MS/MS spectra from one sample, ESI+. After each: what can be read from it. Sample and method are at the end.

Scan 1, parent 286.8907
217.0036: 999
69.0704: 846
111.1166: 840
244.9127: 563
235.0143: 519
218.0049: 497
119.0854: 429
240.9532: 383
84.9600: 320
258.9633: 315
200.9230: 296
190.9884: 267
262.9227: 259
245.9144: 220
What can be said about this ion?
Small ions: 69.0704 C5H9+. tR 65 s.

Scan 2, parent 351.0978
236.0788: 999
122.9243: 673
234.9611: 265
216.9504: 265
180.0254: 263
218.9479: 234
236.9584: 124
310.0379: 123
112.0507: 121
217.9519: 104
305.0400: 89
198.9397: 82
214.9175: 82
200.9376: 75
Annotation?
The ion is C19H20KO4+. Another ion of the same compound would help confirm this. Much of the strong signal is not assigned to this ion. tR 70 s.

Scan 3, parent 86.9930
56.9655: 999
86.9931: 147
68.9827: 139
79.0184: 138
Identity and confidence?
Likely inorganic or metal-containing ion. (p = 0.80). tR 67 s.

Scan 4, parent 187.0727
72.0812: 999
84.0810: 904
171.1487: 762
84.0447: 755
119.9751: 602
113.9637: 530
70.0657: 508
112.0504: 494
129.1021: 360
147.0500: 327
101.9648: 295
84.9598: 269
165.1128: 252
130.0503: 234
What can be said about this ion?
Small ions: 130.0503 C5H8NO3+, 112.0504 C4H6N3O+, 84.0810 C5H10N+, 84.0447 C4H6NO+, 72.0812 C4H10N+, 70.0657 C4H8N+. Possible markers: 84.0810 (lysine or pipecolate immonium), 84.0447 (glutamate or glutamine fragment), 70.0657 (proline immonium). tR 72 s.

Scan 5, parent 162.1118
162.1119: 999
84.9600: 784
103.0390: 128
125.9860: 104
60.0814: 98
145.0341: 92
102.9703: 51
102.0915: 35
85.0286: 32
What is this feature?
The ion is C7H16NO3+. tR 69 s.

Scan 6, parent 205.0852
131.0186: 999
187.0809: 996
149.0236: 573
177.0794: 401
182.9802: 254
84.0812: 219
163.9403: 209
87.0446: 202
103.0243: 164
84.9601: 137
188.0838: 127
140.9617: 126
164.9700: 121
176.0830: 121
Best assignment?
Losses from the precursor: C4H8 to 149.0236. Small ions: 87.0446 C4H7O2+, 84.0812 C5H10N+. Possible markers: 84.0812 (lysine or pipecolate immonium). tR 67 s.

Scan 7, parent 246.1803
246.1799: 999 precursor
100.0759: 632 C5H10NO+
147.1123: 415 C6H15N2O2+ loss of C5H9NO
222.9783: 415
219.0896: 411
112.0504: 382 C4H6N3O+
84.0811: 327 C5H10N+
129.1023: 289 C6H13N2O+
88.0395: 283 C3H6NO2+
130.0856: 282 C6H12NO2+
72.0812: 240 C4H10N+
84.0448: 235 C4H6NO+
175.0640: 223
223.9303: 192
Best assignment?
Likely formula C11H23N3O3 ([M+H]+, ion C11H24N3O3+). (p = 0.90). tR 70 s.
Chance of each structure for C11H23N3O3 [M+H]+: Valyllysine, CC(C)C(N)C(=O)NC(CCCCN)C(=O)O: 0.08; 2-amino-6-(5-aminopentanoylamino)hexanoic acid, NCCCCC(=O)NCCCCC(N)C(=O)O: 0.04; Lysylvaline, CC(C)C(NC(=O)C(N)CCCCN)C(=O)O: 0.03; other: 0.85

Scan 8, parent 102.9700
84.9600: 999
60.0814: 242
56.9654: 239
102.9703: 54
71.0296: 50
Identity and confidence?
Losses from the precursor: H2O to 84.9600, CH2O2 to 56.9654. tR 67 s.

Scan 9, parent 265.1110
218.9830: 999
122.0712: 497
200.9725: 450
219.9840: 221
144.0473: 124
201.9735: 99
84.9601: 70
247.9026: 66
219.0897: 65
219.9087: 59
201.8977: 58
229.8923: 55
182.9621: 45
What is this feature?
The ion is C12H17N4OS+. Much of the strong signal is not assigned to this ion. tR 66 s.

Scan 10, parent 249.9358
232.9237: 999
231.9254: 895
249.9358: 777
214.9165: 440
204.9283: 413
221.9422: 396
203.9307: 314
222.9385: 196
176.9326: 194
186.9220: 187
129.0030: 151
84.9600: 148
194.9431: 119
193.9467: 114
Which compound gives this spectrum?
Likely inorganic or metal-containing ion. (p = 0.80). tR 68 s.

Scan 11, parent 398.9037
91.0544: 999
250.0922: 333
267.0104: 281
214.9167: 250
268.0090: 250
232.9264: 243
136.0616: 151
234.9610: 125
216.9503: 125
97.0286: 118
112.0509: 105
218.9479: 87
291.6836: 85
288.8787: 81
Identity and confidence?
Likely inorganic or metal-containing ion. This scan alone may not settle the call. (p = 0.78). tR 66 s.

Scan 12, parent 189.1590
84.9600: 999
130.0860: 853 C6H12NO2+ loss of C3H9N
84.0811: 679 C5H10N+
189.1598: 630 precursor
60.0814: 348 C3H10N+
125.9859: 274
144.1125: 123
171.1487: 85 C9H19N2O+ loss of H2O
88.9528: 85
74.0717: 80
70.0656: 76 C4H8N+
84.0450: 76 C4H6NO+
143.9967: 68
102.9706: 66
Which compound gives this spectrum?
The ion is C9H21N2O2+. (p = 1.00). tR 70 s.

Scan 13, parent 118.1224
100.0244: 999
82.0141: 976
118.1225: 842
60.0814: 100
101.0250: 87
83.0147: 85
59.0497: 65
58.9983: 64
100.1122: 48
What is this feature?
The ion is C6H16NO+. Much of the strong signal is not assigned to this ion. tR 71 s.

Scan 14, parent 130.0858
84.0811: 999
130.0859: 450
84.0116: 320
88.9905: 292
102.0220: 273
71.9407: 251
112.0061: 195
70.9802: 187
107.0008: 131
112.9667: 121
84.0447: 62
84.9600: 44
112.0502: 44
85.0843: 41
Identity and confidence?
The ion is C6H12NO2+. May be an in-source fragment. tR 69 s.

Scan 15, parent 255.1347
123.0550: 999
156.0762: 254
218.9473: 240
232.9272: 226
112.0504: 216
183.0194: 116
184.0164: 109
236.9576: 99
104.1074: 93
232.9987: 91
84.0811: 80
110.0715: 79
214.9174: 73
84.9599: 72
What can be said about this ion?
Small ions: 104.1074 C5H14NO+, 84.0811 C5H10N+. tR 72 s.

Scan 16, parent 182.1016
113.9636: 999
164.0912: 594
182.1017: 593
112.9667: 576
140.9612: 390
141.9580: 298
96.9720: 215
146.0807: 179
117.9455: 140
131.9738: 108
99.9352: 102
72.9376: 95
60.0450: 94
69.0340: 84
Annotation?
Likely formula C6H15NO5 ([M+H]+, ion C6H16NO5+). Much of the strong signal is not assigned to this ion. tR 69 s.

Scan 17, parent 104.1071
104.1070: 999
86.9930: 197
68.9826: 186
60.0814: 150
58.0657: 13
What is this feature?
The ion is C5H14NO+. tR 68 s.

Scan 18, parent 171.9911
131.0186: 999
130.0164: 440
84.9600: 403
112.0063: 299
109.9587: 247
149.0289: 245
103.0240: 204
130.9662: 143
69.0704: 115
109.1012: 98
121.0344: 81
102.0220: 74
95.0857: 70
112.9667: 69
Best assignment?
Likely inorganic or metal-containing ion. This scan alone may not settle the call. (p = 0.78). tR 65 s.

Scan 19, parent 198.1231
95.0606: 999 C5H7N2+
154.1334: 883 C8H16N3+ loss of CO2
60.0814: 323 C3H10N+
198.1232: 208 precursor
69.0705: 70 C5H9+
85.0288: 56 C4H5O2+
155.1373: 41
What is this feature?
Tentatively Hercynine, C[N+](C)(C)C(Cc1cnc[nH]1)C(=O)[O-] (C9H15N3O2, [M+H]+). Likely class: Carboxylic acids and derivatives. (p = 0.70). tR 67 s.
Chance of each structure for C9H15N3O2 [M+H]+: Hercynine, C[N+](C)(C)C(Cc1cnc[nH]1)C(=O)[O-]: 0.70; other: 0.30

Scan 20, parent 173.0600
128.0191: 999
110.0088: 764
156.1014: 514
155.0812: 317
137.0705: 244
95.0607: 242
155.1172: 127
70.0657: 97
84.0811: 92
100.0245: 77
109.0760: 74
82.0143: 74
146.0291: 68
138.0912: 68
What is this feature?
Small ions: 138.0912 C8H12NO+, 109.0760 C6H9N2+, 95.0607 C5H7N2+, 84.0811 C5H10N+, 70.0657 C4H8N+. tR 71 s.

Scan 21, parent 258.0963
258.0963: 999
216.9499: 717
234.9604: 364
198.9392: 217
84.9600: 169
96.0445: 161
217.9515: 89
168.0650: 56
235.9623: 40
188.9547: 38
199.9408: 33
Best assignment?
Losses from the precursor: C6H10O5 to 96.0445. Small ions: 96.0445 C5H6NO+. tR 72 s.

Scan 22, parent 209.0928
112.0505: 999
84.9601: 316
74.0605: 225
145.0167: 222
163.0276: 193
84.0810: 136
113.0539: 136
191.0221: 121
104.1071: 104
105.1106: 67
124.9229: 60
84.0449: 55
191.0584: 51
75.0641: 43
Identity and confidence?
Small ions: 84.0810 C5H10N+, 84.0449 C4H6NO+, 74.0605 C3H8NO+. tR 71 s.

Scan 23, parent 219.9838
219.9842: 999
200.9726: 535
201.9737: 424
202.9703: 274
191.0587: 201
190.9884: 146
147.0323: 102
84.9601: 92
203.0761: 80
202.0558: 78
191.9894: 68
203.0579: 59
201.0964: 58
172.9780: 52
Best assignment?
Likely iron adduct ion: FeC6H12O3S+. (p = 0.62). tR 65 s.

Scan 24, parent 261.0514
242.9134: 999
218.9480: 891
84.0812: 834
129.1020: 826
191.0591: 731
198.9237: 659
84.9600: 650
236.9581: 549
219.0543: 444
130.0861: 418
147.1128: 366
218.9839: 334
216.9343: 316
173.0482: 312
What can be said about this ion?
Likely inorganic or metal-containing ion. This scan alone may not settle the call. (p = 0.78). tR 68 s.

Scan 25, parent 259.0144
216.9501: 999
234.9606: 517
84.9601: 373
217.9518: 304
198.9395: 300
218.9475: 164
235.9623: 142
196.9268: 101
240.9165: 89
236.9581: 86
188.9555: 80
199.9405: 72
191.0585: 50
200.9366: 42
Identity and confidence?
Likely inorganic or metal-containing ion. (p = 0.80). tR 67 s.

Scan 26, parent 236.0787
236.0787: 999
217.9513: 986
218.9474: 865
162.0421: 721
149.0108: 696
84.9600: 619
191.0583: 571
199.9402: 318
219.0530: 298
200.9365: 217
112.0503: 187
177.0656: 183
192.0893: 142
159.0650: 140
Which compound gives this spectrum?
Best ion formula, uncertain: C9H15KN3O2+. Another ion of the same compound would help confirm this. tR 69 s.

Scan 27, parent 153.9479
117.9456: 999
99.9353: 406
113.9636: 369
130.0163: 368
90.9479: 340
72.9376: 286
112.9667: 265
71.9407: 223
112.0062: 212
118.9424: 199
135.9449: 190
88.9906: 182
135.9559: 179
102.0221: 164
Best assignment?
Likely inorganic or metal-containing ion. (p = 0.80). tR 68 s.

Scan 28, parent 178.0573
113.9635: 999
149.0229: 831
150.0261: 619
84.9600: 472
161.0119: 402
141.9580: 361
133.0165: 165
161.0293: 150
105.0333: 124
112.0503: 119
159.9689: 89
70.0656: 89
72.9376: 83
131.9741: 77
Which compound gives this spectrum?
Best ion formula, uncertain: C10H9O3+. What was isolated is the M+1 isotope of that ion. tR 69 s.

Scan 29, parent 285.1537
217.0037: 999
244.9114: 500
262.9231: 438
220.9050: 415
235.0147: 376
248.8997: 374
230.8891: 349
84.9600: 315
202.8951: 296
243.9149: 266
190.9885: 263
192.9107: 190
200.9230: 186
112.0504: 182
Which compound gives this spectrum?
Likely inorganic or metal-containing ion. This scan alone may not settle the call. (p = 0.78). tR 66 s.

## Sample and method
The study covers: Bacteria, Fungi
MS platform: Q Exactive Plus
Setting: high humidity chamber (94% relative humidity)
Material: building material coupon swab
Data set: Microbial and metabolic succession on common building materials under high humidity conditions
